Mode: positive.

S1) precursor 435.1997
strong (>30%): 435.199 [precursor]
medium (5-30%): 417.189 [C21H30NaO7+] 259.167 [C15H24NaO2+] 201.164 [C15H21+] 187.148 [C14H19+]
weak (<5%): 407.110 391.208 389.320 241.157 [C15H22NaO+] 213.164 [C16H21+] 203.053 [C6H12NaO6+] 189.164 [C14H21+] 181.050 [C9H9O4+] 175.148 [C13H19+] 161.133 [C12H17+] 159.117 [C12H15+] 155.031 [C5H8NaO4+] 147.117 [C11H15+] 145.101 [C11H13+] 133.102 [C10H13+] 131.086 [C10H11+] 121.101 [C9H13+] 119.086 [C9H11+] 107.086 [C8H11+] 105.070 [C8H9+] 95.086 [C7H11+] 93.070 [C7H9+] 81.071 [C6H9+]
-> C21H32NaO8+; most likely C21H32O8 as [M+Na]+. No structure assigned. This scan alone may not settle the call. Retention 4.1 min.

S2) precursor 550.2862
strong (>30%): 203.179 [C15H23+]
medium (5-30%): 201.164 [C15H21+] 175.148 [C13H19+] 173.045 [C7H9O5+] 161.133 [C12H17+] 147.117 [C11H15+] 141.018 [C6H5O4+] 133.101 [C10H13+] 119.086 [C9H11+] 113.024 [C5H5O3+] 111.044 [C6H7O2+] 109.102 [C8H13+] 107.086 [C8H11+] 105.070 [C8H9+] 97.029 [C5H5O2+] 95.086 [C7H11+] 81.070 [C6H9+]
weak (<5%): 447.203 259.045 [C10H11O8+] 217.035 159.030 155.035 127.039 [C6H7O3+] 123.118 [C9H15+] 121.102 [C9H13+] 105.019 93.070 [C7H9+] 85.029 [C4H5O2+]
-> Tentative composition C25H44NO12+. Retention 4.2 min.

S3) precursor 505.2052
strong (>30%): 505.204 [precursor] 287.037 [C9H12NaO9+]
medium (5-30%): 487.193 [C24H32NaO9+] 461.215 [C23H34NaO8+] 289.054 [C9H14NaO9+] 204.183
weak (<5%): 443.203 407.048 338.354 245.063 243.046 222.194 221.189 203.180 173.133 159.117 145.102 140.886 119.086 97.029 95.086 93.071
-> C24H34NaO10+; most likely C24H34O10 as [M+Na]+. No structure assigned. This scan alone may not settle the call. Retention 4.4 min.

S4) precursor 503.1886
strong (>30%): 503.188 [precursor] 459.199 [C23H32NaO8+]
medium (5-30%): 417.190 [C21H30NaO7+]
weak (<5%): 467.670 458.286 439.437 399.177 [C21H28NaO6+] 379.967 338.100 327.159 [C20H23O4+] 310.107 274.113 246.274 222.193 204.184 203.179 [C15H23+] 106.073 95.086 [C7H11+] 88.963
-> Tentative composition C24H32NaO10+. Retention 4.6 min.

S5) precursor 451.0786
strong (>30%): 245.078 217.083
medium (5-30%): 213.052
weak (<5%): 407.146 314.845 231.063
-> Composition C22H20KO8+; not identified further. Another ion of the same compound would help confirm this. Retention 5.3 min.

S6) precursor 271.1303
strong (>30%): 271.130 [precursor]
medium (5-30%): 230.211 227.141 [C14H20NaO+] 202.216
weak (<5%): 263.721 95.085 [C7H11+] 93.981
-> Tentative composition C15H20NaO3+. Retention 5.3 min.

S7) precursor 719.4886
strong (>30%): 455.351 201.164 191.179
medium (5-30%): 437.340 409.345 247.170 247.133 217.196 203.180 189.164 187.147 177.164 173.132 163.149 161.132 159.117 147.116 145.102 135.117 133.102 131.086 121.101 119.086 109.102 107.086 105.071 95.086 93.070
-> Fragments with one fitting formula: 173.132 C13H17+, 163.149 C12H19+, 161.132 C12H17+, 159.117 C12H15+, 145.102 C11H13+, 135.117 C10H15+, 133.102 C10H13+, 131.086 C10H11+, 121.101 C9H13+, 119.086 C9H11+, 109.102 C8H13+, 107.086 C8H11+, 105.071 C8H9+, 95.086 C7H11+, 93.070 C7H9+. Tentative formulas, best first: C45H67O7+, score 0.33. Retention 8.6 min.

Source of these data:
Source: Stachytarpheta cayennensis
Instrument: Q Exactive
Preparation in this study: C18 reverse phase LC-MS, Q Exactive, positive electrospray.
This injection: material: plant; extract: methanol-water (4:1); latitude and longitude as deposited: 21.62 N, 158.02 W; method: C18 reverse phase, positive mode, Q Exactive
Study: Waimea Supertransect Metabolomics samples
